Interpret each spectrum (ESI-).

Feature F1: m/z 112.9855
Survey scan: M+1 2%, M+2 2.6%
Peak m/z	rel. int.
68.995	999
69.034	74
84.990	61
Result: Losses from the precursor: CO2 to 68.995. Main product ions: 84.990 CF3O-, 68.995 CF3-. [M-H]- of C2HF3O2, probably Trifluoroacetic acid, O=C(O)C(F)(F)F. Likely class: Carboxylic acids and derivatives. Elutes at 124 s. Collision energy 35.
Chance of each structure for C2HF3O2 [M-H]-: 0.81 Trifluoroacetic acid, O=C(O)C(F)(F)F | 0.19 none of these

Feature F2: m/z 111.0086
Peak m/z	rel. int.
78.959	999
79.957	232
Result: Best ion formula, uncertain: C5H3O3-. A better scan would help confirm this. The spectrum may be mixed. Elutes at 125 s. Collision energy 35.

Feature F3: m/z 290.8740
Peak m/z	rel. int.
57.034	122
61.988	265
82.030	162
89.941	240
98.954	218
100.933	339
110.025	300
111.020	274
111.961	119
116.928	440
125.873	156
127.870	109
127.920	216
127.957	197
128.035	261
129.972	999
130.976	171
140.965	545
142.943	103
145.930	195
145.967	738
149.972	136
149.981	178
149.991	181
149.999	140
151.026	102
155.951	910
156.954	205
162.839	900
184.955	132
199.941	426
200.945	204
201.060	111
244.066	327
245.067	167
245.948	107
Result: Likely inorganic or metal-containing ion. Elutes at 125 s. Collision energy 35.

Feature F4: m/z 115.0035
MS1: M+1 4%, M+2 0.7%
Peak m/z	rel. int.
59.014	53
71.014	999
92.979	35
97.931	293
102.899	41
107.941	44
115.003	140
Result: Losses from the precursor: CO2 to 71.014. Tentatively Fumaric acid, O=C(O)C=CC(=O)O (C4H4O4, [M-H]-). Elutes at 125 s. Collision energy 35.
Chance of each structure for C4H4O4 [M-H]-: 0.67 Fumaric acid, O=C(O)C=CC(=O)O | 0.33 none of these

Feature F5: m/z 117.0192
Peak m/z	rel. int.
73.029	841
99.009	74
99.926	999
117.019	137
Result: Losses from the precursor: CO2 to 73.029. Fragment formulas: 99.009 C4H3O3-, 73.029 C3H5O2-. [M-H]- of C4H6O4, probably Succinic acid, O=C(O)CCC(=O)O. The spectrum may be mixed. Elutes at 125 s. Collision energy 35.

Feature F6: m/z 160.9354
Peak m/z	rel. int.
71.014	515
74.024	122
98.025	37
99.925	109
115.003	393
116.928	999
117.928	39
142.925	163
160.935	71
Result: Likely iron adduct ion: FeCH3N3OS-. Elutes at 126 s. Collision energy 35.

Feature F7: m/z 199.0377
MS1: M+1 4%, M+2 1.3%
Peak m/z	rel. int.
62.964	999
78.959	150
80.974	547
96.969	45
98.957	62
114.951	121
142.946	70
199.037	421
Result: Ion C5H12O6P-, likely [M-H]- of C5H13O6P; structure open. A better scan would help confirm this. Elutes at 126 s. Collision energy 35.
Chance of each structure for C5H13O6P [M-H]-: 0.09 [(2R,3S)-2,3,4-trihydroxypentyl] dihydrogen phosphite, CC(O)C(O)C(O)COP(O)O | 0.03 OCC(CO)(CO)COP(O)O | 0.88 none of these

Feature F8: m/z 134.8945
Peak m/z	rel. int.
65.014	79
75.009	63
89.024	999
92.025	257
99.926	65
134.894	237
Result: No confident match or formula. The spectrum may be mixed. Elutes at 126 s. Collision energy 35.

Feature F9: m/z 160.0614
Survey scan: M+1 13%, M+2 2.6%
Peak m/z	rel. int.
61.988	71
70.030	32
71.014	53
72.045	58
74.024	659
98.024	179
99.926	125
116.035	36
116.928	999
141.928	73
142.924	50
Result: Fragment formulas: 98.024 C4H4NO2-, 74.024 C2H4NO2-, 72.045 C3H6NO-, 71.014 C3H3O2-. The ion is C6H10NO4-. Much of the strong signal is not assigned to this ion. Elutes at 126 s. Collision energy 35.

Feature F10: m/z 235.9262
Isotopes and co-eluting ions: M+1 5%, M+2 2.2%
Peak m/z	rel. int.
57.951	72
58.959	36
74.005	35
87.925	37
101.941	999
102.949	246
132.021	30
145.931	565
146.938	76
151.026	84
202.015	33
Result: Likely inorganic or metal-containing ion. Elutes at 126 s. Collision energy 35.

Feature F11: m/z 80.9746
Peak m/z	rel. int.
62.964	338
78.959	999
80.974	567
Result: Losses from the precursor: H2O to 62.964. The ion is H2O3P-. May be an in-source fragment. Elutes at 126 s. Collision energy 35.

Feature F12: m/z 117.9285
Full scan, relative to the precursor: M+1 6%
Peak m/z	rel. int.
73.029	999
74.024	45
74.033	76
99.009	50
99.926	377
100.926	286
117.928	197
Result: Likely inorganic or metal-containing ion. A better scan would help confirm this. Elutes at 127 s. Collision energy 35.

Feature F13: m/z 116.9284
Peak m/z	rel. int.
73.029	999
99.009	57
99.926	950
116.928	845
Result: No confident match or formula. Elutes at 128 s. Collision energy 35.

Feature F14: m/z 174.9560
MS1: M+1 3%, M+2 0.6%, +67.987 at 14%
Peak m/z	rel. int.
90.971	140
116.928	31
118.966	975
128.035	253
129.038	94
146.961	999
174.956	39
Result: Likely calcium adduct ion: CaC3H3O6-. Elutes at 128 s. Collision energy 35.

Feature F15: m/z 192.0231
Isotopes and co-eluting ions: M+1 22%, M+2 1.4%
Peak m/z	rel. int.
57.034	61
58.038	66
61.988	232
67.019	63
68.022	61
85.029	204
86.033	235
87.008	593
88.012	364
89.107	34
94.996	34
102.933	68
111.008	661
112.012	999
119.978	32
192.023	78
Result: The ion is C6H7O7-. The selected precursor is its M+1 isotope peak. Elutes at 128 s. Collision energy 35.

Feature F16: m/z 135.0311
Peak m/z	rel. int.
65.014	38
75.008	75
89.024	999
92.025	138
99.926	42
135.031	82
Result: The ion is C5H3N4O-. A better scan would help confirm this. The spectrum may be mixed. Elutes at 128 s. Collision energy 35.

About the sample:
Organism or sample type: Homo sapiens
MS platform: Thermo Fusion Tribrid Orbitrap
Study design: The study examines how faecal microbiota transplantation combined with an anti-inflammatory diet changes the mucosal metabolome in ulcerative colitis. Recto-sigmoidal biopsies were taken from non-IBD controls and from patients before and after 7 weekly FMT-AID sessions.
Run details: treatment: before FMT-AID; clinical group: ulcerative colitis; material: colon biopsy; factor: Pre-FMT; chromatography: Reversed phase; ACQUITY UPLC CSH C18 (100 x 1 mm, 1.7 um)
Dataset: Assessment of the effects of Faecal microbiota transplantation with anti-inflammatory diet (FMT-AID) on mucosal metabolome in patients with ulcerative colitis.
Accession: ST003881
